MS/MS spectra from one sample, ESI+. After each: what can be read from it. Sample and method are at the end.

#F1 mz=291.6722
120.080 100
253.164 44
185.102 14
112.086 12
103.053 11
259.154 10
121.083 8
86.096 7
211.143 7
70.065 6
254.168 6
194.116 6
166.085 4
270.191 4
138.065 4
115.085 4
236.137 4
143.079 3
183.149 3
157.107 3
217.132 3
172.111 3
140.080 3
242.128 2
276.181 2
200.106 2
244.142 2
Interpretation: Small ions: 86.096 C5H12N+, 70.065 C4H8N+. Formula: undetermined. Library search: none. Eluted at 3.6 min.

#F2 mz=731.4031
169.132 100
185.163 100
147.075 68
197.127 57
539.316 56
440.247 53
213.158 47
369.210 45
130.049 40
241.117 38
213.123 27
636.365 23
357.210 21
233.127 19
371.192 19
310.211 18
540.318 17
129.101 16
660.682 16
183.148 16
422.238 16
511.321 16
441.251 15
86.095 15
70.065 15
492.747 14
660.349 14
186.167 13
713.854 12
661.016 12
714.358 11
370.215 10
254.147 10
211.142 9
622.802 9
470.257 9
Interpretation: Small ions: 147.075 C5H11N2O3+, 86.095 C5H12N+, 70.065 C4H8N+. Commonly read as 86.095 (leucine or isoleucine immonium), though other structures fit. Formula: undetermined. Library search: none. Eluted at 3.6 min.

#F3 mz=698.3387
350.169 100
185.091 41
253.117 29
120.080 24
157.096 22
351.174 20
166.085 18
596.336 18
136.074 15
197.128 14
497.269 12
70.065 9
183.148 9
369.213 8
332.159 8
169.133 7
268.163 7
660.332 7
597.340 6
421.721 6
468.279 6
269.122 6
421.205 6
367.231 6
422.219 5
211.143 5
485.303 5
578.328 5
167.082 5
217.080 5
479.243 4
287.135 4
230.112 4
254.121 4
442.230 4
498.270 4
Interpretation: Small ions: 120.080 C8H10N+, 70.065 C4H8N+. Commonly read as 120.080 (phenylalanine immonium), though other structures fit. Formula: undetermined. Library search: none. Eluted at 3.6 min.

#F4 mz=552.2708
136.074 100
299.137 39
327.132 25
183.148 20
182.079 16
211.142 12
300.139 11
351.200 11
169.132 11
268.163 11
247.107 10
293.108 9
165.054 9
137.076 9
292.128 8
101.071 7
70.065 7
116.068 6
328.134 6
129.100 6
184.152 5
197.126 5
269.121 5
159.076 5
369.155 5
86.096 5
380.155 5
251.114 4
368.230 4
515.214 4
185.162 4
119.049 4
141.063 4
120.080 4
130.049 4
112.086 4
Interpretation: Small ions: 101.071 C4H9N2O+, 70.065 C4H8N+. Formula: undetermined. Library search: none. Eluted at 3.6 min.

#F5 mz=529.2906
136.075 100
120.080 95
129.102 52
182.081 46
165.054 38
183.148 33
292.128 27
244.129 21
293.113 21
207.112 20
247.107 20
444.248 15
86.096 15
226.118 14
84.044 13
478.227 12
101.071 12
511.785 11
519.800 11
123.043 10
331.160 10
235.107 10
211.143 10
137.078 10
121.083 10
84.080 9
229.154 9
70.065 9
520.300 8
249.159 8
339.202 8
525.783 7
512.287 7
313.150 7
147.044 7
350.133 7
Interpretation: Small ions: 120.080 C8H10N+, 101.071 C4H9N2O+, 86.096 C5H12N+, 84.080 C5H10N+, 84.044 C4H6NO+, 70.065 C4H8N+. Commonly read as 120.080 (phenylalanine immonium), though other structures fit. Formula: undetermined. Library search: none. Eluted at 3.7 min.

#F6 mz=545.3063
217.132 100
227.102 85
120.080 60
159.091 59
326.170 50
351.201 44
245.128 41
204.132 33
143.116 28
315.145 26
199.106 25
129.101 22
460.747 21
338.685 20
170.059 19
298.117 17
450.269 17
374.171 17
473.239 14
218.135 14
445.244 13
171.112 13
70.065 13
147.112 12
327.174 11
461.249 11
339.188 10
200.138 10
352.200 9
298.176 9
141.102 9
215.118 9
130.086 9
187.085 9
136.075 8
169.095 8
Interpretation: Likely formula C27H40N6O6 ([M+H]+, ion C27H41N6O6+). This scan alone may not settle the call. Confidence 0.70. Eluted at 3.7 min.
Structure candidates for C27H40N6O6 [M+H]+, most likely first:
  CC(C)CC(NC(=O)C(NC(=O)C(CCC(N)=O)NC(=O)C(N)Cc1c[nH]c2ccccc12)C(C)C)C(=O)O (in silico) 0.08
  CCC(C)C(NC(=O)C(NC(=O)C(CCC(N)=O)NC(=O)C(N)Cc1c[nH]c2ccccc12)C(C)C)C(=O)O (in silico) 0.04
  other 0.88
Peaks:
  m/z 70.065 C4H8N+
  m/z 120.080 C8H10N+
  m/z 130.086 C6H12NO2+
  m/z 136.075 C8H10NO+
  m/z 141.102 C7H13N2O+
  m/z 147.112 C6H15N2O2+
  m/z 159.091 C10H11N2+
  m/z 170.059 C11H8NO+
  m/z 171.112 C8H15N2O2+
  m/z 199.106 C9H15N2O3+
  m/z 200.138 C9H18N3O2+
  m/z 215.118 C13H15N2O+
  m/z 217.132 C13H17N2O+
  m/z 227.102 C10H15N2O4+
  m/z 245.128 C14H17N2O2+
  m/z 298.117 C16H16N3O3+
  m/z 298.176 C14H24N3O4+
  m/z 315.145 C16H19N4O3+
  m/z 326.170 C15H24N3O5+
  m/z 351.201 C17H27N4O4+
  m/z 374.171 C19H24N3O5+
  m/z 445.244 C23H33N4O5+
  m/z 450.269 C22H36N5O5+ (loss of C5H5NO)
  m/z 461.249 C22H33N6O5+ (loss of C5H8O)
  m/z 473.239 C24H33N4O6+ (loss of C3H8N2)

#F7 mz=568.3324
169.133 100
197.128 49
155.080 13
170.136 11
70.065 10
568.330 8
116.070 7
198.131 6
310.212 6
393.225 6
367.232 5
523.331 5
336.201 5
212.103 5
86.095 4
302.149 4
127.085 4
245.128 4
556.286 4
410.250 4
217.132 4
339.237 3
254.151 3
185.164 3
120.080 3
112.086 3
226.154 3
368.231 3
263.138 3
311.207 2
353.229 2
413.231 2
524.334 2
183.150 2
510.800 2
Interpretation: Small ions: 116.070 C5H10NO2+, 70.065 C4H8N+. Formula: undetermined. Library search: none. Eluted at 3.7 min.

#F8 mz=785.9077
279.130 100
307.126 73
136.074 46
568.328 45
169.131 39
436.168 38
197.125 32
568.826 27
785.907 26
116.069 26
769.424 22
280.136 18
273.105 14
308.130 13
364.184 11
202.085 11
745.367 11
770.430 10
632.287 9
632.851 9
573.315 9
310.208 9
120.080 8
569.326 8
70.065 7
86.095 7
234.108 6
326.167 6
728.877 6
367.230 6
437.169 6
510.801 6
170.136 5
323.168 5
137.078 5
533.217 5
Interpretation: Small ions: 120.080 C8H10N+, 70.065 C4H8N+. Formula: undetermined. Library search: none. Eluted at 4.0 min.

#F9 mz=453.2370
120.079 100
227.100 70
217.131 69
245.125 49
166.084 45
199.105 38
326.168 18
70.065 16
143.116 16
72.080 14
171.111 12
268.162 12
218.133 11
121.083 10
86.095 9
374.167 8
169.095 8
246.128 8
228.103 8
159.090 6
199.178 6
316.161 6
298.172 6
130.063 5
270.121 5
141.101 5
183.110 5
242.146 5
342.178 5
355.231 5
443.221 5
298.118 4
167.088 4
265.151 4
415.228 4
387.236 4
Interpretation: Small ions: 86.095 C5H12N+, 72.080 C4H10N+, 70.065 C4H8N+. Commonly read as 70.065 (proline immonium), though other structures fit. Formula: undetermined. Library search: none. Eluted at 4.1 min.

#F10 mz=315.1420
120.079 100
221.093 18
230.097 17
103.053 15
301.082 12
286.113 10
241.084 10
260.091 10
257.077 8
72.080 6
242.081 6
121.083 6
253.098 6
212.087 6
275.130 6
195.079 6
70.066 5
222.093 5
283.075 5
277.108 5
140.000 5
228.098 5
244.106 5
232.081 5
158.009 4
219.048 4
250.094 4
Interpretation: Small ions: 72.080 C4H10N+, 70.066 C4H8N+. Formula: undetermined. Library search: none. Eluted at 4.2 min.

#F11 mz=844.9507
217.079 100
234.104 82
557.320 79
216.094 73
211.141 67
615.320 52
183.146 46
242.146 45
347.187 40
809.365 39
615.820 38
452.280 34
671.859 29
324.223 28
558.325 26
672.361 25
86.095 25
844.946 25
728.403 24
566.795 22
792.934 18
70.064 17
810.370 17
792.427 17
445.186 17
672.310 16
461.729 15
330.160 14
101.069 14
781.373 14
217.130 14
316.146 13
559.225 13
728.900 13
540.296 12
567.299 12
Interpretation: Small ions: 70.064 C4H8N+. Commonly read as 70.064 (proline immonium), though other structures fit. Formula: undetermined. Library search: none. Eluted at 4.3 min.

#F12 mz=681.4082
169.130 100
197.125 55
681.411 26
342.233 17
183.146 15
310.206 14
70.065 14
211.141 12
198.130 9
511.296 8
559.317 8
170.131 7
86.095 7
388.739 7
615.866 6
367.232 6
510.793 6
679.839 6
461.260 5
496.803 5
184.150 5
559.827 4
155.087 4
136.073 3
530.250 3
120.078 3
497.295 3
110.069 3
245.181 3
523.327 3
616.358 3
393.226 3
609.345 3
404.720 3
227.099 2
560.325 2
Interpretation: Small ions: 86.095 C5H12N+, 70.065 C4H8N+. Formula: undetermined. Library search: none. Eluted at 4.4 min.

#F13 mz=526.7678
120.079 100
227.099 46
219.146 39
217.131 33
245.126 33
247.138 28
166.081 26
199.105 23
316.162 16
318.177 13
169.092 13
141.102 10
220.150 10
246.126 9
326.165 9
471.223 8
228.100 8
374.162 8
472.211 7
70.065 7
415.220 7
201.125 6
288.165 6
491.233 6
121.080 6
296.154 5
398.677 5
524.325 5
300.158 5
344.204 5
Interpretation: Small ions: 141.102 C7H13N2O+, 70.065 C4H8N+. Formula: undetermined. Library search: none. Eluted at 4.5 min.

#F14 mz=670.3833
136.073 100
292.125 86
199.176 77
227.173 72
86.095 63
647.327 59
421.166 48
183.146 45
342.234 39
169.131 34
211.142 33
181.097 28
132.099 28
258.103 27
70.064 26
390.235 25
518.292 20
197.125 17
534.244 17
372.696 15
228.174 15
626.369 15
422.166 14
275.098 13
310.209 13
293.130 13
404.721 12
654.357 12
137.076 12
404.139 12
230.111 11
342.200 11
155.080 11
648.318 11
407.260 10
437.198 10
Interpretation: Small ions: 86.095 C5H12N+, 70.064 C4H8N+. Commonly read as 86.095 (leucine or isoleucine immonium), 70.064 (proline immonium), though other structures fit. Formula: undetermined. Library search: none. Eluted at 4.6 min.

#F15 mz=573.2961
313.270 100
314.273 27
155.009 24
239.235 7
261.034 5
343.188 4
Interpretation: Ion formula C30H47NaO7P+; adduct and structure open. Another ion of the same compound would help confirm this. Some main peaks are unassigned, so the spectrum may be mixed. Eluted at 6.3 min.

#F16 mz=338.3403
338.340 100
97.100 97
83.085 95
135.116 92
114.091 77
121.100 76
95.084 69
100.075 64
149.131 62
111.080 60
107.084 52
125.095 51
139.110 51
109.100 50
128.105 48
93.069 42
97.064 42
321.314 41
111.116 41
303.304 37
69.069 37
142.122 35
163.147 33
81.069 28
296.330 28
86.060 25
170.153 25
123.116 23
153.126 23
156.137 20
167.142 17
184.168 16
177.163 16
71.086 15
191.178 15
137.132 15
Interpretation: Likely formula C22H43NO ([M+H]+, ion C22H44NO+). Confidence 0.97. Eluted at 9.2 min.
Peaks:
  m/z 69.069 C5H9+
  m/z 71.086 C5H11+
  m/z 81.069 C6H9+
  m/z 83.085 C6H11+
  m/z 86.060 C4H8NO+
  m/z 93.069 C7H9+
  m/z 95.084 C7H11+
  m/z 97.064 C6H9O+
  m/z 97.100 C7H13+
  m/z 100.075 C5H10NO+
  m/z 107.084 C8H11+
  m/z 109.100 C8H13+
  m/z 111.080 C7H11O+
  m/z 111.116 C8H15+
  m/z 114.091 C6H12NO+
  m/z 123.116 C9H15+
  m/z 135.116 C10H15+
  m/z 137.132 C10H17+
  m/z 139.110 C9H15O+
  m/z 142.122 C8H16NO+
  m/z 163.147 C12H19+
  m/z 167.142 C11H19O+
  m/z 170.153 C10H20NO+
  m/z 177.163 C13H21+
  m/z 296.330 C20H42N+ (loss of C2H2O)
  m/z 303.304 C22H39+ (loss of H2O + NH3)
  m/z 321.314 C22H41O+ (loss of NH3)
  m/z 338.340 C22H44NO+ (precursor)

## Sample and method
Organism: Mus musculus
Mass spectrometer: impact
Study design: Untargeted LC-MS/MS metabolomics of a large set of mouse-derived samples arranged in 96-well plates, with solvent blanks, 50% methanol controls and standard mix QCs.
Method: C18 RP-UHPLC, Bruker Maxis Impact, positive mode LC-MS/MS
